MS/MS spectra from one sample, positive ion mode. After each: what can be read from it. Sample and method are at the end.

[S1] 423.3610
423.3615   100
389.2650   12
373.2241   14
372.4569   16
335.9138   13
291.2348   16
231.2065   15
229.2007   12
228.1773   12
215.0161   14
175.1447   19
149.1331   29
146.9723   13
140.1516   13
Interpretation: Tentative composition C30H47O+. A better scan would help confirm this. Much of the strong signal is not assigned to this ion. It comes off at 9.3 min.

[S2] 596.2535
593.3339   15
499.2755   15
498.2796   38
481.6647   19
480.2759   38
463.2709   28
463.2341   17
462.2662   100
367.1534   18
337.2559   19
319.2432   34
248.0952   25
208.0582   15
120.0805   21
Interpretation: Tentative composition C26H46NO10S2+. Likely class: Steroids and steroid derivatives. (p = 0.71). It comes off at 5.4 min.
Structure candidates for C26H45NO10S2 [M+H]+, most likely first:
3-Sulfocholyltaurine, CC(CCC(=O)NCCS(=O)(=O)O)C1CCC2C3C(O)CC4CC(OS(=O)(=O)O)CCC4(C)C3CC(O)C12C, p=0.21
CC(CCC(=O)NCCS(=O)(=O)O)C1CCC2C3C(OS(=O)(=O)O)CC4CC(O)CCC4(C)C3CC(O)C12C, p=0.07
CC(CCC(=O)NCCS(=O)(=O)O)C1CCC2C3C(OS(=O)(=O)O)C(O)C4CC(O)CCC4(C)C3CCC12C, p=0.04
other, p=0.68
Peaks:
248.0952 C10H18NO4S+
208.0582 C10H10NO4+
120.0805 C8H10N+

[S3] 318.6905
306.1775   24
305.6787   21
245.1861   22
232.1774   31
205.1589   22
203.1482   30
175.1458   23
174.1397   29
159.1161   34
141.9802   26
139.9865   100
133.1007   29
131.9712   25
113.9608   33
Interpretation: No confident match or formula. It comes off at 8.8 min.

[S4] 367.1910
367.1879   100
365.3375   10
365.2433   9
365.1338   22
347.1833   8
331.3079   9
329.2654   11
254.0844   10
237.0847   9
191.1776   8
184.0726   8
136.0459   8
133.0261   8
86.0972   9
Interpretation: Losses from the precursor: HF to 347.1833. Fragments with one fitting formula: 86.0972 C5H12N+. It comes off at 9.6 min.

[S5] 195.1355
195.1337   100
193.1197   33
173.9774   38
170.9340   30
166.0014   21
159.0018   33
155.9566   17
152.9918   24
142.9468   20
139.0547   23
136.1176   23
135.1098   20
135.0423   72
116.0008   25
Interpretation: Tentative composition C12H19O2+. A better scan would help confirm this. It comes off at 4.1 min.

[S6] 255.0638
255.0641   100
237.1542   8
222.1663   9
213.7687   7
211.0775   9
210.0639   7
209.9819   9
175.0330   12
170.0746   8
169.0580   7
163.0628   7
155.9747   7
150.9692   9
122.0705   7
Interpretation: Tentative composition C15H11O4+. A better scan would help confirm this. It comes off at 3.8 min.

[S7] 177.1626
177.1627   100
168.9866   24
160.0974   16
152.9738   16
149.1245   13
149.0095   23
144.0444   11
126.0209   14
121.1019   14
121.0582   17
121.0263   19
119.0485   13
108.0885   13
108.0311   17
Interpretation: The ion is C13H21+. Possibly formed in the source. It comes off at 3.8 min.

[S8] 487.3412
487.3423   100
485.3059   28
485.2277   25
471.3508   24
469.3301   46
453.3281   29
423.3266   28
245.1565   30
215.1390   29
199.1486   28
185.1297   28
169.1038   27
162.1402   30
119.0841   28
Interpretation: Tentative composition C30H47O5+. It comes off at 5.5 min.

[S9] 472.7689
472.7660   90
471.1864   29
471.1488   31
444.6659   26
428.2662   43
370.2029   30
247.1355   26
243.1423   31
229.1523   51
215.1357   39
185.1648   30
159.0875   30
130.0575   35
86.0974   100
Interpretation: Fragments with one fitting formula: 86.0974 C5H12N+. Commonly read as 86.0974 (leucine or isoleucine immonium), though other structures fit. It comes off at 3.0 min.

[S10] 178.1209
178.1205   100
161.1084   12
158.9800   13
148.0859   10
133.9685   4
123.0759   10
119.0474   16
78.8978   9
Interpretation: Tentative composition C11H16NO+. A better scan would help confirm this. It comes off at 13.9 min.

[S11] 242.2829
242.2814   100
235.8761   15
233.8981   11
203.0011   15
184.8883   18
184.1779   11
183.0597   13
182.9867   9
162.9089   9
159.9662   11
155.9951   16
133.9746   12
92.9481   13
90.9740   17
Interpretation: Tentative composition C16H36N+. Much of the strong signal is not assigned to this ion. It comes off at 12.9 min.

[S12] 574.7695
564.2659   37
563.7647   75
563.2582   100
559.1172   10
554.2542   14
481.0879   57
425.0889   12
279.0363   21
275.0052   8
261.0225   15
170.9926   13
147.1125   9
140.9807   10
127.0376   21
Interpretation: Not annotated. It comes off at 6.2 min.

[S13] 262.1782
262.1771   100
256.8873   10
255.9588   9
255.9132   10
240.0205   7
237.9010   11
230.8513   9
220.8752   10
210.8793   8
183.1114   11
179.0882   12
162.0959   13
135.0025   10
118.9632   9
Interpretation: Tentative composition C16H24NO2+. A better scan would help confirm this. It comes off at 12.3 min.

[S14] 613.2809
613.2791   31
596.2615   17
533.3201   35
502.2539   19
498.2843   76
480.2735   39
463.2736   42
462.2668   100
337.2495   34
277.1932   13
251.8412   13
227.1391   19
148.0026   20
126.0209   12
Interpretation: Tentative composition C26H49N2O10S2+. Another ion of the same compound would help confirm this. (p = 0.51). It comes off at 4.4 min.
Peaks:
613.2791 C26H49N2O10S2+ precursor
533.3201 C26H49N2O7S+ (SO3 lost)
498.2843 C23H48NO6S2+
126.0209 C2H8NO3S+

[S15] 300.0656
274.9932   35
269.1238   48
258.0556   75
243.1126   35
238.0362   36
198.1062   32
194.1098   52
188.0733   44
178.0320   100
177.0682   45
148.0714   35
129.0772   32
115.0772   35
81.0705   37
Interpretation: Losses from the precursor: C2H2O to 258.0556. Fragments with one fitting formula: 81.0705 C6H9+. It comes off at 4.6 min.

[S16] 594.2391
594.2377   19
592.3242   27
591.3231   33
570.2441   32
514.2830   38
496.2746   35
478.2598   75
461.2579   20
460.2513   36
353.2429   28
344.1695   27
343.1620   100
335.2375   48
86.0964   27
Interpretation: Tentative composition C26H44NO10S2+. Likely class: Steroids and steroid derivatives. (p = 0.59). It comes off at 4.2 min.
Structure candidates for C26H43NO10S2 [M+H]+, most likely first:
Taurocholenate sulfate, CC(C=CC(=O)NCCS(=O)(=O)O)C1CCC2C3C(O)CC4CC(OS(=O)(=O)O)CCC4(C)C3CC(O)C12C, p=0.15
CC(CCC(=O)NCCS(=O)(=O)O)C1CCC2C3C(O)C=C4CC(OS(=O)(=O)O)CCC4(C)C3CC(O)C12C, p=0.09
other, p=0.76
Peaks:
594.2377 C26H44NO10S2+ precursor
514.2830 C26H44NO7S+ (SO3 lost)
353.2429 C24H33O2+
86.0964 C5H12N+

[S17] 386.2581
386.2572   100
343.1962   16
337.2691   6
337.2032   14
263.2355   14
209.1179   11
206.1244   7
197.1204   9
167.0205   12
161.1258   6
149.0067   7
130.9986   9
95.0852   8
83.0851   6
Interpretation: Fragments with one fitting formula: 95.0852 C7H11+, 83.0851 C6H11+. It comes off at 9.1 min.

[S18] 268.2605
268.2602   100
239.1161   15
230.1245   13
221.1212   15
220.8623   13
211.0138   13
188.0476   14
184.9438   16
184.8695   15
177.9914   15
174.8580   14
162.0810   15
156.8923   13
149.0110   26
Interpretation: Tentative composition C17H34NO+. A better scan would help confirm this. Much of the strong signal is not assigned to this ion. It comes off at 8.9 min.

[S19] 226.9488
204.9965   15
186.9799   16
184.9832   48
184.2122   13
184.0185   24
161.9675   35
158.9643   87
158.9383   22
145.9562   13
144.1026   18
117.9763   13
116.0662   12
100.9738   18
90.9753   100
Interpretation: Likely inorganic or metal-containing ion. (p = 0.80). It comes off at 12.7 min.

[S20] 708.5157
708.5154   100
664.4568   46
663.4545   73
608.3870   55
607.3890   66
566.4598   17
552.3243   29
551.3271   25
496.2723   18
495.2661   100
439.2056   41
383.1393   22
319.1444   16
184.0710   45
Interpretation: Losses from the precursor: C2H7N to 663.4545. Candidate ion formulas, none certain: C37H75NO9P+, score 0.27. It comes off at 11.3 min.

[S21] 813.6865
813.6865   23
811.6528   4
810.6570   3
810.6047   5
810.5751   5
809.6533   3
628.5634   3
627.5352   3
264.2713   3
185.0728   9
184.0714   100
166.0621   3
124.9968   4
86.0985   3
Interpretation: Probably SM 42:2;O2, C47H93N2O6P, as [M+H]+. A better scan would help confirm this. (p = 0.84). It comes off at 11.4 min.
Peaks:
813.6865 C47H94N2O6P+ precursor
184.0714 C5H15NO4P+

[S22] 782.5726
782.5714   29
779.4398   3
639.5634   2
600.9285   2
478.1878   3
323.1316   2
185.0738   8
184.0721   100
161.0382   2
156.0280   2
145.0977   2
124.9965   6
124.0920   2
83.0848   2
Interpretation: Ion C44H81NO8P+, likely [M+H]+ of C44H80NO8P; structure open. Likely class: Glycerophospholipids. (p = 0.77). It comes off at 11.2 min.
Peaks:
782.5714 C44H81NO8P+ precursor
184.0721 C5H15NO4P+

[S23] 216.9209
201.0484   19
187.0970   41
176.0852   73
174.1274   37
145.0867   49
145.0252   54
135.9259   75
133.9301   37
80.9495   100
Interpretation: Reads as salt cluster ion (C2O2ClF3Na3+). A better scan would help confirm this. (p = 0.95). It comes off at 13.5 min.

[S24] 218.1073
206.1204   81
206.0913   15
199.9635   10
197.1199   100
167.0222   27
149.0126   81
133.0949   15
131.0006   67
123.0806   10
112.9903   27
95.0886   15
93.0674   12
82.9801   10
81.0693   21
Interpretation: Fragments with one fitting formula: 133.0949 C5H13N2O2+. It comes off at 9.1 min.

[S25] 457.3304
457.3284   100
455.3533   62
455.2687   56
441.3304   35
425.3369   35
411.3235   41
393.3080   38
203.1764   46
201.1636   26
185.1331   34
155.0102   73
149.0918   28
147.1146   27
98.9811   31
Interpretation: Tentative composition C29H45O4+. A better scan would help confirm this. Much of the strong signal is not assigned to this ion. It comes off at 7.6 min.

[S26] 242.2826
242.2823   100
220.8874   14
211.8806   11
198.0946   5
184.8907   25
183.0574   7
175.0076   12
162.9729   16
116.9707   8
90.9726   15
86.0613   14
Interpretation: Tentative composition C16H36N+. It comes off at 13.6 min.

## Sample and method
Organism: Mus musculus
Acquired on: maXis
Antibiotics: none
Extract: ethanol-water (9:1)
Treatment: normal chow diet
Genotype: wild type
Method: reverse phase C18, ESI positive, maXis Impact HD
Material: feces
Strain: C57Bl/6
Time: 6 months
Data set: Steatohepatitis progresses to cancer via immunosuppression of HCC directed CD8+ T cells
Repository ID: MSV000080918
